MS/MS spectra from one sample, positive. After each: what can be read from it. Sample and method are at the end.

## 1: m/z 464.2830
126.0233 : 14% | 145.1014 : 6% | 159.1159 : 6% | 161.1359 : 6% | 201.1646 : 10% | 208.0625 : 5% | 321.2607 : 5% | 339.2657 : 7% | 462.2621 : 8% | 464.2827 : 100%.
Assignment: Main product ions: 321.2607 C21H37S+, 201.1646 C15H21+, 161.1359 C9H21S+, 145.1014 C11H13+. The ion is C26H42NO4S+. Retention 5.7 min.

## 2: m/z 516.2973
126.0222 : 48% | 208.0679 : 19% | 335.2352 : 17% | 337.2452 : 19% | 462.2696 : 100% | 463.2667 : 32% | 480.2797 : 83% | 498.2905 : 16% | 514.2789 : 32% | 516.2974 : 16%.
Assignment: Tentative composition C29H42NO7+. Retention 4.7 min.

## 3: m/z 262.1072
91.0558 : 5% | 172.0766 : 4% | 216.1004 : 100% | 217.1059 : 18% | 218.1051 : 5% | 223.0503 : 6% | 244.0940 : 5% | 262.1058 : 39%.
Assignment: Tentative composition C14H16NO4+. Retention 4.7 min.

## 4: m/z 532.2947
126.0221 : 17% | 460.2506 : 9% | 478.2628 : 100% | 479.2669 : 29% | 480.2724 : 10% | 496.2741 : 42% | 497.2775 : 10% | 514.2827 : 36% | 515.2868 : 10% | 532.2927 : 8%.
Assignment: Losses from the precursor: H2O to 514.2827, 2 H2O to 496.2741, 3 H2O to 478.2628. Assigned ions: 514.2827 C26H44NO7S+, 496.2741 C26H42NO6S+, 478.2628 C26H40NO5S+, 126.0221 C2H8NO3S+. Tentatively CC(CC(O)C(=O)NCCS(=O)(=O)O)C1CCC2C3C(O)CC4CC(O)CCC4(C)C3CC(O)C12C or a related isomer (C26H45NO8S, [M+H]+). Class: Steroids and steroid derivatives. Confidence 0.51. Retention 5.2 min.
Candidates for C26H45NO8S [M+H]+, with the chance of each: CC(CC(O)C(=O)NCCS(=O)(=O)O)C1CCC2C3C(O)CC4CC(O)CCC4(C)C3CC(O)C12C, p=20% | CC(CC(O)C(=O)NCCS(=O)(=O)O)C1CC(O)C2C3C(O)CC4CC(O)CCC4(C)C3CCC12C, p=3% | other, p=77%

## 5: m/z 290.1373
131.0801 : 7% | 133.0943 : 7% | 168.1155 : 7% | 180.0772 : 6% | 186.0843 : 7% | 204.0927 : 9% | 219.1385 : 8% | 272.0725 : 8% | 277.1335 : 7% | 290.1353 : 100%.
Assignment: Tentative composition C14H21NNaO4+. This ion alone may not settle the call. Retention 5.9 min.

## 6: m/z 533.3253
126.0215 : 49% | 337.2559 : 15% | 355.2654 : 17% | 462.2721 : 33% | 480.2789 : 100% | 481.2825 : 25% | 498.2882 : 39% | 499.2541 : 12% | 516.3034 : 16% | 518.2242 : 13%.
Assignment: Losses from the precursor: H2O + NH3 to 498.2882. Fragment formulas: 498.2882 C26H44NO6S+, 480.2789 C26H42NO5S+, 355.2654 C24H35O2+, 337.2559 C21H37OS+. Tentatively taurohyocholic acid, CC(CCC(=O)NCCS(=O)(=O)O)C1CCC2C3C(O)C(O)C4CC(O)CCC4(C)C3CCC12C or a related isomer (C26H45NO7S, [M+NH4]+). Class: Steroids and steroid derivatives. Confidence 0.56. Retention 5.0 min.
Candidates for C26H45NO7S [M+NH4]+, with the chance of each: taurohyocholic acid, CC(CCC(=O)NCCS(=O)(=O)O)C1CCC2C3C(O)C(O)C4CC(O)CCC4(C)C3CCC12C, p=12% | other, p=88%

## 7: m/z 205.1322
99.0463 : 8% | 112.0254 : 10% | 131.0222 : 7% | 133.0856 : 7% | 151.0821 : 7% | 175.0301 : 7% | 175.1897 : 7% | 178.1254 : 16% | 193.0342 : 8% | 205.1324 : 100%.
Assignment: Tentative composition C10H18N2NaO+. This scan alone may not settle the call. Retention 4.5 min.

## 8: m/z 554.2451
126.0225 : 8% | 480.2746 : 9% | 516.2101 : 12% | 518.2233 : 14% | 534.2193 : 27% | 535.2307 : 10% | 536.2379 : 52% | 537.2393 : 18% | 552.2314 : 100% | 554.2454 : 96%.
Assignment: Losses from the precursor: 2 H2O to 518.2233. Formula candidates: C30H34F2N3O5+ (score 0.14, explains 72%). Retention 5.1 min.

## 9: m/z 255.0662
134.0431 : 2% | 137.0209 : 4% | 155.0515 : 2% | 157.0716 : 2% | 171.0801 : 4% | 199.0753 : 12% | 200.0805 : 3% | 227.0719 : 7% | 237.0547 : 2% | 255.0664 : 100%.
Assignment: Losses from the precursor: H2O to 237.0547, CO to 227.0719. Assigned ions: 237.0547 C15H9O3+, 227.0719 C14H11O3+, 199.0753 C13H11O2+, 171.0801 C12H11O+. Ion C15H11O4+, likely [M+H]+ of C15H10O4; structure open. Confidence 0.73. Retention 4.8 min.

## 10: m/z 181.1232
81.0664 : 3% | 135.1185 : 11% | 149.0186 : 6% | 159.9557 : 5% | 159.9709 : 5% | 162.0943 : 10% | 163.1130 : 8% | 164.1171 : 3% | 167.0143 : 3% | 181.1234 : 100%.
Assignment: Losses from the precursor: H2O to 163.1130, CH2O2 to 135.1185. Ion C11H17O2+, likely [M+H]+ of C11H16O2; structure open. Retention 5.8 min.

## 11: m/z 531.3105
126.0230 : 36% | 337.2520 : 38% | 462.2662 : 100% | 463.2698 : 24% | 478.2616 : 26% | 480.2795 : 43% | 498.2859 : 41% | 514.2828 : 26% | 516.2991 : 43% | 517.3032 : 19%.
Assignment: Losses from the precursor: NH3 to 514.2828. Main product ions: 478.2616 C26H40NO5S+, 126.0230 C2H8NO3S+. Tentative composition C26H47N2O7S+. Class: Steroids and steroid derivatives. Confidence 0.64. Retention 5.4 min.
Candidates for C26H43NO7S [M+NH4]+, with the chance of each: 7-oxo-taurodeoxycholate, CC(CCC(=O)NCCS(=O)(=O)O)C1CCC2C3C(=O)CC4CC(O)CCC4(C)C3CC(O)C12C, p=22% | CC(CCC(=O)NCCS(=O)(=O)O)C1CCC23C4C(CC(O)C12C)C1(C)CCC(O)CC1CC43O, p=8% | CC(CCC(=O)NCCS(=O)(=O)O)C1CCC2C3C(=CC(O)C12C)C1(C)CCC(O)CC1CC3O, p=3% | other, p=67%

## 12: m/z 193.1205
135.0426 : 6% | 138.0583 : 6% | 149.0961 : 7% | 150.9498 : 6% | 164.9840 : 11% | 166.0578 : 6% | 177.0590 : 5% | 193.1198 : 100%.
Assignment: Tentative composition C10H18NaO2+. Retention 4.9 min.

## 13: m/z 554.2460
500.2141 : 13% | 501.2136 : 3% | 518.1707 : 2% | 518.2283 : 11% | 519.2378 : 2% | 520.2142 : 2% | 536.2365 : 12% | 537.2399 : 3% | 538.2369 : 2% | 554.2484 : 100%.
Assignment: Losses from the precursor: H2O to 536.2365, 3 H2O to 500.2141. Retention 5.5 min.

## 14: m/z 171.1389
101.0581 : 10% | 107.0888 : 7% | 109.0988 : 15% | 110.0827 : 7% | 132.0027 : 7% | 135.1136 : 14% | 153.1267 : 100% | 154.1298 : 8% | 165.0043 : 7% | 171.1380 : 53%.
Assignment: The ion is C10H19O2+. This scan alone may not settle the call. Retention 4.9 min.

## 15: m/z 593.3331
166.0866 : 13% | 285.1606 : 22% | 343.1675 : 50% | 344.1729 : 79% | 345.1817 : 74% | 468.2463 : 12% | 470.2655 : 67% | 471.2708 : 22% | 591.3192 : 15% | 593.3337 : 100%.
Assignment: Ion C33H45N4O6+, likely [M+H]+ of C33H44N4O6; structure open. Class: Tetrapyrroles and derivatives. Confidence 0.83. Retention 5.3 min.
Candidates for C33H44N4O6 [M+H]+, with the chance of each: CCC1=C(C)C(=O)NC1CC1=NC(=Cc2[nH]c(CC3NC(=O)C(CC)C3C)c(C)c2CCC(=O)O)C(CCC(=O)O)=C1C (in silico), p=12% | CCC=C(C)C(Cc1[nH]c(C=C2N=C(CC3NC(=O)C(C)=C3CC)C(C)=C2CCC(=O)O)c(CCC(=O)O)c1C)NC=O, p=4% | other, p=84%

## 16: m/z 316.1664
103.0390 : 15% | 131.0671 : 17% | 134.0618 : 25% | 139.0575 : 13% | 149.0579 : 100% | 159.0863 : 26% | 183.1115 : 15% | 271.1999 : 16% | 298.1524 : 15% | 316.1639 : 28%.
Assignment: Ion C17H22N3O3+, likely [M+H]+ of C17H21N3O3; structure open. Retention 4.6 min.

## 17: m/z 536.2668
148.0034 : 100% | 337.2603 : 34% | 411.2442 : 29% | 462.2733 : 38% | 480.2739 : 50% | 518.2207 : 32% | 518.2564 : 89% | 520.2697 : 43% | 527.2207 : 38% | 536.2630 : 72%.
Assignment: Losses from the precursor: H2O to 518.2564. Ion C26H43NNaO7S+, likely [M+Na]+ of C26H43NO7S; structure open. Retention 5.3 min.

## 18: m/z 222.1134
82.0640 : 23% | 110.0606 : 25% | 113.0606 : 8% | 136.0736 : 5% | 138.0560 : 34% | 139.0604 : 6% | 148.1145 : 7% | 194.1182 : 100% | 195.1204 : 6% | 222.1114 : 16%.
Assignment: Losses from the precursor: CO to 194.1182. Ion C12H16NO3+, likely [M+H]+ of C12H15NO3; structure open. This scan alone may not settle the call. Confidence 0.76. Retention 4.8 min.

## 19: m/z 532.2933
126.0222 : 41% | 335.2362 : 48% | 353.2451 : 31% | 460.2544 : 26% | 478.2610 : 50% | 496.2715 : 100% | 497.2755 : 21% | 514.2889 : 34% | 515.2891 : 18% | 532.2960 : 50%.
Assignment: Losses from the precursor: 2 H2O to 496.2715, 3 H2O to 478.2610. Ion C26H46NO8S+, likely [M+H]+ of C26H45NO8S; structure open. Class: Steroids and steroid derivatives. This scan alone may not settle the call. Confidence 0.90. Retention 4.7 min.

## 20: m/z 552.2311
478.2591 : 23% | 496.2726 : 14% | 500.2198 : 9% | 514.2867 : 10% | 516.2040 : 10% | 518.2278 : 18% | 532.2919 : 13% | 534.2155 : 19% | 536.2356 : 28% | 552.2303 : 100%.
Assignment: Not annotated. Retention 5.2 min.

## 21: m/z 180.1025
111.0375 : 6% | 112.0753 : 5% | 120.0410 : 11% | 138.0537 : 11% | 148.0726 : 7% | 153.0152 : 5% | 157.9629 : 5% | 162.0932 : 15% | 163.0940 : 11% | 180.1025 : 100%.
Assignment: Ion C10H14NO2+, likely [M+H]+ of C10H13NO2; structure open. Retention 5.2 min.

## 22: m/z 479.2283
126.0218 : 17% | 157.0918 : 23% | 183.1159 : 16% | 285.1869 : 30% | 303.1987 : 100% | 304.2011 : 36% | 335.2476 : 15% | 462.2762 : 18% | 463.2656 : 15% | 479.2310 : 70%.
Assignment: Tentative composition C25H35O9+. This scan alone may not settle the call. Retention 4.8 min.

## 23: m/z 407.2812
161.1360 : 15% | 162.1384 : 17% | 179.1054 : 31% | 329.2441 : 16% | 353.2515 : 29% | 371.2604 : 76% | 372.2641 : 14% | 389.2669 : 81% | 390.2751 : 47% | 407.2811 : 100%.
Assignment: Losses from the precursor: 2 H2O to 371.2604. Ion C24H39O5+, likely [M+H]+ of C24H38O5; structure open. Retention 5.2 min.

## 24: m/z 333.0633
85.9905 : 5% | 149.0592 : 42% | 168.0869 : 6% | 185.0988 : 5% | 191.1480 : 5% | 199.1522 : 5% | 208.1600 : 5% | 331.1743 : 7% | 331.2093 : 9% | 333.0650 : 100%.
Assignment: Likely Sulfadimethoxine, COc1cc(NS(=O)(=O)c2ccc(N)cc2)nc(OC)n1 or a close isomer (C12H14N4O4S, [M+Na]+). This ion alone may not settle the call. Confidence 0.75. Retention 4.8 min.

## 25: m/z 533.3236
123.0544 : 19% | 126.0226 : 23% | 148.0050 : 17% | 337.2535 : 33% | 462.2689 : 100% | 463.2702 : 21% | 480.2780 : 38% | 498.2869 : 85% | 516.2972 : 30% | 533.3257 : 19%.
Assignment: Losses from the precursor: NH3 to 516.2972, H2O + NH3 to 498.2869. Peaks explained: 498.2869 C29H40NO6+, 480.2780 C29H38NO5+. Tentative composition C29H45N2O7+. Retention 5.7 min.

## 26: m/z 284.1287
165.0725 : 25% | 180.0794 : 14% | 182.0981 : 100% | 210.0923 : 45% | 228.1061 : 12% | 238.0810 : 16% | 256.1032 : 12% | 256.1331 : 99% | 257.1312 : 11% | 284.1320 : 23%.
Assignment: Losses from the precursor: CO to 256.1331. Assigned ions: 256.1331 C16H18NO2+, 210.0923 C14H12NO+. Ion C17H18NO3+, likely [M+H]+ of C17H17NO3; structure open. Retention 5.9 min.

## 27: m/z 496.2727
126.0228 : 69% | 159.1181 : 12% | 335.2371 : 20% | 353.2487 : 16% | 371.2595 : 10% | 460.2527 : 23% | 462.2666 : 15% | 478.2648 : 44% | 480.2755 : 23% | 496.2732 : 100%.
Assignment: Losses from the precursor: 2 H2O to 460.2527. Main product ions: 478.2648 C26H40NO5S+, 126.0228 C2H8NO3S+. Ion C26H42NO6S+, likely [M+H]+ of C26H41NO6S; structure open. Class: Steroids and steroid derivatives. Confidence 0.89. Retention 5.3 min.
Candidates for C26H41NO6S [M+H]+, with the chance of each: CC(CCC(=O)NCCS(=O)(=O)O)C1CCC2C3CCC4CC(=O)CCC4(C)C3=CC(O)C12C (in silico), p=10% | CC(CCC(=O)NCCS(=O)(=O)O)C1CCC2C3C(=O)C=C4CC(O)CCC4(C)C3CCC12C (in silico), p=4% | CC(CCC(=O)NCCS(=O)(=O)O)C1CCC2C3=C(C(=O)CC21C)C1(C)CCC(O)CC1CC3 (in silico), p=4% | other, p=82%

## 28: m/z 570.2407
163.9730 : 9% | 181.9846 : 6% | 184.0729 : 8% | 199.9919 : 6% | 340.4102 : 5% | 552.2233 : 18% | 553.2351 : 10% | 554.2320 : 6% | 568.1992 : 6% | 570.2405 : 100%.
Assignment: Unknown. Retention 5.2 min.

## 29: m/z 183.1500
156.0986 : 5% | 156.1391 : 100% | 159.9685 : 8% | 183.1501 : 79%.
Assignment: Losses from the precursor: HCN to 156.1391. Ion C10H19N2O+, likely [M+H]+ of C10H18N2O; structure open. This scan alone may not settle the call. Confidence 0.91. Retention 4.5 min.

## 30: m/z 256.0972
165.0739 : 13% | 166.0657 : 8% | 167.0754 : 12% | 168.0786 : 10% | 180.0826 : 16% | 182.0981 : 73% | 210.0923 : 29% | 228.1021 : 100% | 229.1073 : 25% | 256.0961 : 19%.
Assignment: Losses from the precursor: CO to 228.1021, CH2O2 to 210.0923. The ion is C15H14NO3+. This scan alone may not settle the call. Retention 4.9 min.

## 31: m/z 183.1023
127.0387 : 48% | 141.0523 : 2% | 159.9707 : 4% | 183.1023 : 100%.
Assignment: Losses from the precursor: C4H8 to 127.0387. Ion C10H15O3+, likely [M+H]+ of C10H14O3; structure open. This scan alone may not settle the call. Confidence 0.91. Retention 5.7 min.
Candidates for C10H14O3 [M+H]+, with the chance of each: 3-butoxy-2-methylpyran-4-one, CCCCOc1c(C)occc1=O, p=10% | other, p=90%

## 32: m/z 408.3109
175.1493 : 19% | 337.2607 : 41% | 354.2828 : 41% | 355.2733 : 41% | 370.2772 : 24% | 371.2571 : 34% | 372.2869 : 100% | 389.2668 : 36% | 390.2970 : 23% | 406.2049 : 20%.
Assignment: Tentative composition C24H42NO4+. Retention 5.7 min.

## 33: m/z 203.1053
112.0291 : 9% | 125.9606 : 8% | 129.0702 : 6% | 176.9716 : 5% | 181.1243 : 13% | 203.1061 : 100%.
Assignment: Tentative composition C11H16NaO2+. This ion alone may not settle the call. Retention 5.8 min.

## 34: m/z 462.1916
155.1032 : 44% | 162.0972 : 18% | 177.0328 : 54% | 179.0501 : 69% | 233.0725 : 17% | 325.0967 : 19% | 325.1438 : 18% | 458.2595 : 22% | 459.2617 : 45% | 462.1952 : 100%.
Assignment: No annotation. Retention 4.5 min.

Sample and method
Organism or sample type: Mus musculus
MS platform: maXis
Study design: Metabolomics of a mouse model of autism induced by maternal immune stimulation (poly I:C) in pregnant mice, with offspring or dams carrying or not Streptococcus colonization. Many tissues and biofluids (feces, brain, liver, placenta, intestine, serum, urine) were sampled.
Treatment: saline, Streptococcus
Material: liver
Project: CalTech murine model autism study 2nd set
